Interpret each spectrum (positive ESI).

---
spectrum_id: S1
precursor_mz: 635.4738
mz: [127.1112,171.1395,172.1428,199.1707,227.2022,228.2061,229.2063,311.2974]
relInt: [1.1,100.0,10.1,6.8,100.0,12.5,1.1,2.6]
annotation: [null,"C10H19O2+",null,"C12H23O2+","C14H27O2+",null,null,null]
Assignment: [M+H]+ of C34H66O10; a weak lead is CCCCCCCCCCCC(=O)OCCOCCOCCOCCOCCOCCOCCOC(=O)CCCCCCC or something close to it. (p = 0.69). Eluted at 6.6 min.
Possible structures for C34H66O10 [M+H]+ (probability): CCCCCCCCCCCC(=O)OCCOCCOCCOCCOCCOCCOCCOC(=O)CCCCCCC 0.69 | not listed 0.31

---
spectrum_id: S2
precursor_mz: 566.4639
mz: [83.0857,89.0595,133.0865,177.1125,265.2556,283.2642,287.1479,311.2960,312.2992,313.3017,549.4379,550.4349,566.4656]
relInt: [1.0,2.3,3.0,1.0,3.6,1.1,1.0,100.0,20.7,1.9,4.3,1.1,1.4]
annotation: [null,null,null,null,null,null,null,"C20H39O2+",null,null,"C30H61O8+ (NH3 lost)",null,"precursor"]
Assignment: [M+NH4]+ of C30H60O8; probably CCCCCCCCCCCCCCCCCC(=O)OCCOCCOCCOCCOCCOCCO or a near isomer. Likely class: Fatty Acyls. (p = 0.72). Eluted at 6.6 min.
Possible structures for C30H60O8 [M+NH4]+ (probability): CCCCCCCCCCCCCCCCCC(=O)OCCOCCOCCOCCOCCOCCO 0.72 | not listed 0.28

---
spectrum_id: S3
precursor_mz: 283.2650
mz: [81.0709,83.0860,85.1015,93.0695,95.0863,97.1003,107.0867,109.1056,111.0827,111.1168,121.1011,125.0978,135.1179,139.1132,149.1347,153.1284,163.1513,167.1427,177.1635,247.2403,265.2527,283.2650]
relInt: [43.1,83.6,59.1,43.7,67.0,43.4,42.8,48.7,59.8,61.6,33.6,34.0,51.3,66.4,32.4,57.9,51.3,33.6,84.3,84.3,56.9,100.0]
annotation: ["C6H9+","C6H11+","C6H13+ (C12H22O2 lost)","C7H9+ (C11H26O2 lost)","C7H11+ (C11H24O2 lost)","C7H13+ (C11H22O2 lost)","C8H11+ (C10H24O2 lost)",null,null,"C8H15+ (C10H20O2 lost)","C9H13+ (C9H22O2 lost)","C8H13O+ (C10H22O lost)","C10H15+ (C8H20O2 lost)","C9H15O+ (C9H20O lost)","C11H17+ (C7H18O2 lost)","C10H17O+ (C8H18O lost)",null,"C11H19O+ (C7H16O lost)",null,null,"C18H33O+ (H2O lost)","precursor"]
Assignment: Ion formula C18H35O2+; adduct and structure open. Possibly formed in the source. (p = 1.00). Eluted at 6.7 min.

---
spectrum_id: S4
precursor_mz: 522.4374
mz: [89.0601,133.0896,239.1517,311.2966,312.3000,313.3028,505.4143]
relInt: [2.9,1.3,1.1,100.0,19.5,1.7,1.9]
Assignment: Ion formula C28H60NO7+; adduct and structure open. Some main peaks are unassigned, so the spectrum may be mixed. Eluted at 6.7 min.

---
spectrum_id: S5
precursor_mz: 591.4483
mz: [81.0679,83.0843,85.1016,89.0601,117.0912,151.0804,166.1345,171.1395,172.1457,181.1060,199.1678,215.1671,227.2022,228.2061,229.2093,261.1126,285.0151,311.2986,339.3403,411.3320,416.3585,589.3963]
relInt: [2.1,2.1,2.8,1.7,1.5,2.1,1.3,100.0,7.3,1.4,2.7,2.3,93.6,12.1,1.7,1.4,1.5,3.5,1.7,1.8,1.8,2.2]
annotation: [null,null,null,null,null,null,null,"C10H19O2+",null,null,null,null,"C14H27O2+",null,null,null,null,null,null,null,null,null]
Assignment: [M+H]+ of C32H62O9; probably CCCCCCCCCCCC(=O)OCCOCCOCCOCCOCCOCCOC(=O)CCCCCCC or a near isomer. (p = 0.72). Eluted at 6.8 min.
Possible structures for C32H62O9 [M+H]+ (probability): CCCCCCCCCCCC(=O)OCCOCCOCCOCCOCCOCCOC(=O)CCCCCCC 0.72 | CCCCCCCCCCCC(=O)OCCOCCOCCOCCOCCOCCOC(=O)C(CC)CCCC 0.03 | not listed 0.25

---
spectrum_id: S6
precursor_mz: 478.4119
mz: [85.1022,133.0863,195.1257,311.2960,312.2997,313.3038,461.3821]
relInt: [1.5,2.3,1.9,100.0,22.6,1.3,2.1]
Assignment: Ion formula C26H56NO6+; adduct and structure open. Some main peaks are unassigned, so the spectrum may be mixed. Eluted at 6.9 min.

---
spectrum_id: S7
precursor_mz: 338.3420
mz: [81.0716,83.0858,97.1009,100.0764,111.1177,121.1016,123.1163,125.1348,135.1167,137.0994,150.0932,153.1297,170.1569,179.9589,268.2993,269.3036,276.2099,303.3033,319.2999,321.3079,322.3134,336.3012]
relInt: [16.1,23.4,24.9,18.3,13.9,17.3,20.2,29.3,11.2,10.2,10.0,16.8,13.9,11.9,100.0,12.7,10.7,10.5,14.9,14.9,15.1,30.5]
annotation: ["C6H9+","C6H11+","C7H13+","C5H10NO+","C8H15+","C9H13+","C9H15+",null,"C10H15+",null,null,"C10H17O+ (C12H27N lost)",null,null,"C18H38N+ (C4H6O lost)",null,null,null,null,null,"C21H40NO+ (CH4 lost)",null]
Assignment: Likely formula C22H43NO ([M+H]+, ion C22H44NO+). A better scan would help confirm this. (p = 0.82). Eluted at 6.9 min.

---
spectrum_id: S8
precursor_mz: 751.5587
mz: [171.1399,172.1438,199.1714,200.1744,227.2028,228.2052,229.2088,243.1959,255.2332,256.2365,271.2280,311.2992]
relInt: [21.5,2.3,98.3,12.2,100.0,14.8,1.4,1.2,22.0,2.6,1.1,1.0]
annotation: ["C10H19O2+",null,"C12H23O2+",null,"C14H27O2+",null,null,null,"C16H31O2+",null,null,null]
Assignment: Tentative composition C40H79O12+. This ion alone may not settle the call. (p = 0.52). Eluted at 6.9 min.

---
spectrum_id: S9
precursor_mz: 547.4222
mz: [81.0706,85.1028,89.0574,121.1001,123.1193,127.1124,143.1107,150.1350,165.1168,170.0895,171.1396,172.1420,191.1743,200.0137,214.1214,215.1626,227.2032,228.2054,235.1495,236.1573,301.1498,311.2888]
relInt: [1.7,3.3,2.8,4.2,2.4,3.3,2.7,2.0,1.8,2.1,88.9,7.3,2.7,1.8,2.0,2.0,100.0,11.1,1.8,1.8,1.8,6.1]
annotation: [null,null,null,null,null,null,null,null,null,null,"C10H19O2+",null,null,null,null,null,"C14H27O2+",null,null,null,null,null]
Assignment: [M+H]+ of C30H58O8; a weak lead is CCCCCCCCCCCC(=O)OCCOCCOCCOCCOCCOC(=O)CCCCCCC or something close to it. Likely class: Glycerolipids. (p = 0.67). Eluted at 6.9 min.
Possible structures for C30H58O8 [M+H]+ (probability): CCCCCCCCCCCC(=O)OCCOCCOCCOCCOCCOC(=O)CCCCCCC 0.67 | CCCCCCCCCCCC(=O)OCCOCCOCCOCCOCCOC(=O)C(CC)CCCC 0.08 | not listed 0.25

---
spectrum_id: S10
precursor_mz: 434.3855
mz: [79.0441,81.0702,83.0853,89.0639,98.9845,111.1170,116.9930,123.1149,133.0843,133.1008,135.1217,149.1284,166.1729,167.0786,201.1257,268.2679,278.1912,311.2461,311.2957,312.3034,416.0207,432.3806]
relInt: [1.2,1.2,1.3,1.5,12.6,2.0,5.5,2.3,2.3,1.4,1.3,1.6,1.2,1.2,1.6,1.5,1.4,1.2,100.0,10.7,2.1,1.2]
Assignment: Ion formula C24H52NO5+; adduct and structure open. Some main peaks are unassigned, so the spectrum may be mixed. Eluted at 7.0 min.

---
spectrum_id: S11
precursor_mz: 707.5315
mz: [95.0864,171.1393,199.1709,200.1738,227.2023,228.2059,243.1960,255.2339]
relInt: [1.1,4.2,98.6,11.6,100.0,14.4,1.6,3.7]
annotation: [null,"C10H19O2+","C12H23O2+",null,"C14H27O2+",null,null,null]
Assignment: [M+H]+ of C38H74O11; probably CCCCCCCCCCCC(=O)OCCOCCOCCOCCOCCOCCOCCOCCOC(=O)CCCCCCCCC or a near isomer. (p = 0.75). Eluted at 7.0 min.
Possible structures for C38H74O11 [M+H]+ (probability): CCCCCCCCCCCC(=O)OCCOCCOCCOCCOCCOCCOCCOCCOC(=O)CCCCCCCCC 0.75 | not listed 0.25

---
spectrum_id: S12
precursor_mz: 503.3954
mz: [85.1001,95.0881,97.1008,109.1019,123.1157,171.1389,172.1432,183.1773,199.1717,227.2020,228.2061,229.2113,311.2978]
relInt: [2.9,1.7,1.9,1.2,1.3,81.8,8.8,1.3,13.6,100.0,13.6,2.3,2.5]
annotation: [null,null,null,null,null,"C10H19O2+",null,null,"C12H23O2+","C14H27O2+",null,null,null]
Assignment: [M+H]+ of C28H54O7; a weak lead is CCCCCCCCCCCC(=O)OCCOCCOCCOCCOC(=O)CCCCCCC or something close to it. (p = 0.67). Eluted at 7.1 min.
Possible structures for C28H54O7 [M+H]+ (probability): CCCCCCCCCCCC(=O)OCCOCCOCCOCCOC(=O)CCCCCCC 0.67 | not listed 0.33

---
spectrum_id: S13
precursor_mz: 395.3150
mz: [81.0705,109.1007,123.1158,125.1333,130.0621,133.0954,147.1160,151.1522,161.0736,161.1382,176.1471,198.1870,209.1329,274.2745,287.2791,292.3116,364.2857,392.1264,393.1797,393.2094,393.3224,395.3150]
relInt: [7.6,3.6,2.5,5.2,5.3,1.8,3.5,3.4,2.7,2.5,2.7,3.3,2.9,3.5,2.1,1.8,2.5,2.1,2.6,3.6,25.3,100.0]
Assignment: Ion formula C22H44NaO4+; adduct and structure open. This ion alone may not settle the call. Eluted at 7.1 min.

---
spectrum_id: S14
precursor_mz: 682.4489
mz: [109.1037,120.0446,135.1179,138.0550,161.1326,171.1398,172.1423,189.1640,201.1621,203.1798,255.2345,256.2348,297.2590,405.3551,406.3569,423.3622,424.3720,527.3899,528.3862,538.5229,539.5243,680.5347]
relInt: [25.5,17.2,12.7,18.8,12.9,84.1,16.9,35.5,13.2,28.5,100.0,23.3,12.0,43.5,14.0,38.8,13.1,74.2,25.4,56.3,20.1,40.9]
annotation: [null,"C7H6NO+","C10H15+","C7H8NO2+","C12H17+","C10H19O2+",null,"C14H21+",null,"C15H23+","C16H31O2+",null,"C22H33+","C30H45+",null,"C30H47O+",null,"C37H51O2+ (C7H9NO3 lost)","C36H50NO2+ (C8H10O3 lost)",null,null,null]
Assignment: [M+H]+ of C44H59NO5; a weak lead is 7-Epizucchini factor A, CC1(COC(=O)c2ccccc2)CCC2(C)CCC3(C)C4=C(CCC3(C)C2C1)C1(C)CCC(OC(=O)c2ccc(N)cc2)C(C)(C)C1CC4O or something close to it. A better scan would help confirm this. (p = 0.50). Eluted at 7.2 min.
Possible structures for C44H59NO5 [M+H]+ (probability): 7-Epizucchini factor A, CC1(COC(=O)c2ccccc2)CCC2(C)CCC3(C)C4=C(CCC3(C)C2C1)C1(C)CCC(OC(=O)c2ccc(N)cc2)C(C)(C)C1CC4O 0.30 | not listed 0.70

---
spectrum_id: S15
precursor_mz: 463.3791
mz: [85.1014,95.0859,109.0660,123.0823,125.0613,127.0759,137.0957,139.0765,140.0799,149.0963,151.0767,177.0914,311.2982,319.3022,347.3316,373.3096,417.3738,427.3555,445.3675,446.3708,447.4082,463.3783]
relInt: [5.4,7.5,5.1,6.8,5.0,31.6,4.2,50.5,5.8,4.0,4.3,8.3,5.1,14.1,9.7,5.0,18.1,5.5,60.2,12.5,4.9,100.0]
annotation: ["C6H13+","C7H11+","C7H9O+","C8H11O+","C7H9O2+","C7H11O2+","C9H13O+","C8H11O2+",null,"C10H13O+","C9H11O2+","C11H13O2+","C20H39O2+ (C9H12O2 lost)","C22H39O+ (C7H12O3 lost)","C24H43O+ (C5H8O3 lost)","C25H41O2+ (C4H10O2 lost)","C28H49O2+ (CH2O2 lost)","C29H47O2+ (2 H2O lost)","C29H49O3+ (H2O lost)",null,null,"precursor"]
Assignment: Likely formula C29H50O4 ([M+H]+, ion C29H51O4+). (p = 0.87). Eluted at 7.3 min.
Possible structures for C29H50O4 [M+H]+ (probability): Alpha-Tocospiro A, CC(=O)C1(O)C(C)=C(C)C(=O)C12CCC(C)(CCCC(C)CCCC(C)CCCC(C)C)O2 0.15 | CC(=O)C12OC(C)(CCCC(C)CCCC(C)CCCC(C)C)CCC1(O)C(=O)C(C)=C2C 0.09 | CC1=C(CCC(C)(O)CCCC(C)CCCC(C)CCCC(C)C)C(=O)C2(C)OC2(C)C1=O 0.05 | CC1=C(C)C(=O)C2(C)OC(C)(CCCC(C)CCCC(C)CCCC(C)C)CCC2(O)C1=O 0.04 | CC1=C(C)C(=O)C2(CCC(C)(O)CCCC(C)CCCC(C)CCCC(C)C)OC2(C)C1=O 0.04 | not listed 0.63

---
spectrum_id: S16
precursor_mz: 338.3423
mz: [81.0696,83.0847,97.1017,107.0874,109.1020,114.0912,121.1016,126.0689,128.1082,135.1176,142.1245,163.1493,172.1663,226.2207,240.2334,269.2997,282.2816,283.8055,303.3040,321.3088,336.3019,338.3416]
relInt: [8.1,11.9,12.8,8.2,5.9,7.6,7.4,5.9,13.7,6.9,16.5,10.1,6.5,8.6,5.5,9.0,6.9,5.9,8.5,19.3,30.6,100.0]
annotation: ["C6H9+","C6H11+","C7H13+","C8H11+","C8H13+","C6H12NO+","C9H13+",null,"C7H14NO+","C10H15+","C8H16NO+ (C14H28 lost)","C12H19+ (C10H25NO lost)",null,null,"C15H30NO+ (C7H14 lost)",null,"C18H36NO+ (C4H8 lost)",null,"C22H39+ (H2O + NH3 lost)",null,null,"precursor"]
Assignment: Ion formula C22H44NO+; adduct and structure open. A better scan would help confirm this. (p = 0.97). Eluted at 7.4 min.

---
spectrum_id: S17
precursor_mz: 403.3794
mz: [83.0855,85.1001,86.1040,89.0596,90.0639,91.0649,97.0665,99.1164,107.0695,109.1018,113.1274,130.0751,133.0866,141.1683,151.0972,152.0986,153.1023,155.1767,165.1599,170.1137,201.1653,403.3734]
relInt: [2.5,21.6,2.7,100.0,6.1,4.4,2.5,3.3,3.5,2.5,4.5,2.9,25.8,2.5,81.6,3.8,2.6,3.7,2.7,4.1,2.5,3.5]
annotation: [null,"C6H13+",null,null,null,null,null,null,null,null,null,null,null,null,"C6H15O4+",null,null,null,null,null,null,null]
Assignment: [M+H]+ of C24H50O4; a weak lead is 2-[2-(2-octadecoxyethoxy)ethoxy]ethanol, CCCCCCCCCCCCCCCCCCOCCOCCOCCO or something close to it. (p = 0.56). Eluted at 7.4 min.
Possible structures for C24H50O4 [M+H]+ (probability): 2-[2-(2-octadecoxyethoxy)ethoxy]ethanol, CCCCCCCCCCCCCCCCCCOCCOCCOCCO 0.56 | CC(C)CCCCCCCCCCCCCCCOCCOCCOCCO (in silico) 0.04 | not listed 0.40

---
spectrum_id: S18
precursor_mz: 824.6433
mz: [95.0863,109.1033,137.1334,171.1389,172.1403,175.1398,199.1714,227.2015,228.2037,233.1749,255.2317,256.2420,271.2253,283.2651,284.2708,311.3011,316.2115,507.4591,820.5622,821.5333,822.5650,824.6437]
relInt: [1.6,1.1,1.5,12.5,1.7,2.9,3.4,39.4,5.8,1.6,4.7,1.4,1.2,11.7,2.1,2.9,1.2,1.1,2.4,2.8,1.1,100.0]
annotation: [null,null,null,"C10H19O2+",null,null,"C12H23O2+","C14H27O2+",null,"C12H25O4+","C16H31O2+",null,null,"C18H35O2+",null,null,null,null,null,null,null,"precursor"]
Assignment: Likely formula C44H86O12 ([M+NH4]+, ion C44H90NO12+). (p = 0.75). Eluted at 7.4 min.
Possible structures for C44H86O12 [M+NH4]+ (probability): CCCCCCCCCCCCCC(=O)OCCOCCOCCOCCOCCOCCOCCOCCOCCOC(=O)CCCCCCCCCCC (in silico) 0.19 | not listed 0.81

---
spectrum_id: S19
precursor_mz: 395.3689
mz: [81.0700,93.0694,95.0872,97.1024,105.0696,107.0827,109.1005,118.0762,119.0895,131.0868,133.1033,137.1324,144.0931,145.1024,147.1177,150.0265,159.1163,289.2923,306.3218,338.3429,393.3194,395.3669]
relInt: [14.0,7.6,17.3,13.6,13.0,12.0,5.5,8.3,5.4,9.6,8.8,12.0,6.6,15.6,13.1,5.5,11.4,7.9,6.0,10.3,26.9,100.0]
annotation: ["C6H9+","C7H9+","C7H11+","C7H13+","C8H9+",null,"C8H13+",null,null,"C10H11+","C10H13+","C10H17+",null,"C11H13+","C11H15+",null,"C12H15+","C21H37+ (C8H10 lost)",null,null,null,"precursor"]
Assignment: Tentative composition C29H47+. (p = 0.55). Eluted at 7.5 min.
Possible structures (probability): Ikshusterol, CCC(CCC(C)C1CCC2C3C(O)C=C4CC(O)CCC4(C)C3CCC12C)C(C)C as [M+H-2H2O]+ 0.19 | CC=C(CCC(C)C1CCC2C3CC=C4C=CCCC4(C)C3CCC12C)C(C)C as [M+H]+ 0.10 | CCC(C=CC(C)C1CCC2C3C=CC45CC4CCC5(C)C3CCC12C)C(C)C as [M+H]+ 0.04 | CCC(C=CC(C)C1CCC2C3CC=C4C=CCCC4(C)C3CCC12C)C(C)C as [M+H]+ 0.04 | not listed 0.63

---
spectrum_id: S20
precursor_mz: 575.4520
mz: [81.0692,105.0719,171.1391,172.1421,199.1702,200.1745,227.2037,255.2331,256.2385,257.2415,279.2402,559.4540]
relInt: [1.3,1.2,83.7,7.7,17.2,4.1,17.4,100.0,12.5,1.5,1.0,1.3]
annotation: [null,null,"C10H19O2+",null,"C12H23O2+",null,"C14H27O2+","C16H31O2+",null,null,null,null]
Assignment: Tentative composition C32H63O8+. (p = 0.64). Eluted at 7.5 min.
Possible structures for C32H62O8 [M+H]+ (probability): CCCCCCCCCCCCCC(=O)OCCOCCOCCOCCOCCOC(=O)CCCCCCC (in silico) 0.16 | not listed 0.84

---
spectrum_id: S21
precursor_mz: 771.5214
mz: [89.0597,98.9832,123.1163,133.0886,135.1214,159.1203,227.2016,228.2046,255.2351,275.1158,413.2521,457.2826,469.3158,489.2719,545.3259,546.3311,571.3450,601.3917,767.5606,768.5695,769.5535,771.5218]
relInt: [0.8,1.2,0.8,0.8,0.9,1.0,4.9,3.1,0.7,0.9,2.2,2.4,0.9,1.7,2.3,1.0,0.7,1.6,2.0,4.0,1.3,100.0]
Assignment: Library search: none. No formula scored well. By mass alone: 89.0597 C4H9O2+. Commonly read as 89.0597 (polyethylene glycol unit), though other structures fit. Eluted at 7.5 min.

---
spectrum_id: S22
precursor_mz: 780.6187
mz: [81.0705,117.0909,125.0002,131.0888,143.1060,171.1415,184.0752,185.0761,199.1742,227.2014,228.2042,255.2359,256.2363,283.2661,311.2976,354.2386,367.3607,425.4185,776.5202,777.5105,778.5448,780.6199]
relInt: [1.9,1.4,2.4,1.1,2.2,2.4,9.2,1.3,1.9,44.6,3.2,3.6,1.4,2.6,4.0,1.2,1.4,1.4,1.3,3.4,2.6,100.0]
annotation: ["C6H9+",null,null,null,"C8H15O2+",null,"C12H10NO+",null,null,"C14H27O2+",null,null,null,"C18H35O2+","C20H39O2+",null,null,null,null,null,null,"precursor"]
Assignment: Tentative composition C42H86NO11+. (p = 0.57). Eluted at 7.6 min.

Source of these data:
Sample origin: Homo sapiens
Mass spectrometer: maXis
Run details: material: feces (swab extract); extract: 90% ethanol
Study: AMG 500 09202016
Repository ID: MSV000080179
